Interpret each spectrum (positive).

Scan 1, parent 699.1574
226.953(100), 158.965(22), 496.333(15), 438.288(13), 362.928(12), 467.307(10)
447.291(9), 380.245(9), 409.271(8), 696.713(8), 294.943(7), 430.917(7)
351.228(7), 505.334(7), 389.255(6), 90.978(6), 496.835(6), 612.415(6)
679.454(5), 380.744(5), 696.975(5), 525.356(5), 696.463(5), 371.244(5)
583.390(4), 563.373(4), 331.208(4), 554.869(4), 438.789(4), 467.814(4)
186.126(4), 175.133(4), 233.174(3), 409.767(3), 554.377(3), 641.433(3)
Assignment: No formula scored well. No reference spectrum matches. Observed at 722 s.

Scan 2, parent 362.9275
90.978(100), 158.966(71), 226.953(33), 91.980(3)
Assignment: Likely inorganic or metal-containing ion. Observed at 730 s.

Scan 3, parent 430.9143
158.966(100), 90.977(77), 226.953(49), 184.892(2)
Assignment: Likely inorganic or metal-containing ion. Observed at 732 s.

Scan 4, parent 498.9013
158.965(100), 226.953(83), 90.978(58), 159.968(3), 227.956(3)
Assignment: Reads as salt cluster ion (C7H3O10F6Na6+). Observed at 732 s.

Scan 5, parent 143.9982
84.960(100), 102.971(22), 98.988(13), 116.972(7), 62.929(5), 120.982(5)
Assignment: Likely inorganic or metal-containing ion. Observed at 735 s.

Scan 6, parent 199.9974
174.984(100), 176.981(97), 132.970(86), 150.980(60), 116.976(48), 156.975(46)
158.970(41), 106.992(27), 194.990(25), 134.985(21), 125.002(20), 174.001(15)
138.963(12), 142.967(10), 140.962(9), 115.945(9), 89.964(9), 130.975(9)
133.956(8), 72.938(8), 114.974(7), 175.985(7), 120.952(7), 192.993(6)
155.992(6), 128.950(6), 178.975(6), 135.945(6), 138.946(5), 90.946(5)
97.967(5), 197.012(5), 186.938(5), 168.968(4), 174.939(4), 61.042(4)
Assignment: Likely inorganic or metal-containing ion. Observed at 751 s.

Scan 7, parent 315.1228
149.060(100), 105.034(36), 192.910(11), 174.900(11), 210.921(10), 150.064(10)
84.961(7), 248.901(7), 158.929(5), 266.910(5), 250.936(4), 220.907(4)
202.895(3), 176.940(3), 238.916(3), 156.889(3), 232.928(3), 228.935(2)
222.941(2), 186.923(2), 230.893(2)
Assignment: C18H19O5+; most likely C18H18O5 as [M+H]+. No structure assigned. A better scan would help confirm this. Observed at 752 s.
Candidates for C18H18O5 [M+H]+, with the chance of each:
- Diethylene glycol dibenzoate, O=C(OCCOCCOC(=O)c1ccccc1)c1ccccc1 0.32
- none of these 0.68

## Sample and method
Species: Homo sapiens
MS platform: impact
Run details: material: Stool; method: C18 RP-UHPLC, positive mode, Bruker Maxis Impact
Project: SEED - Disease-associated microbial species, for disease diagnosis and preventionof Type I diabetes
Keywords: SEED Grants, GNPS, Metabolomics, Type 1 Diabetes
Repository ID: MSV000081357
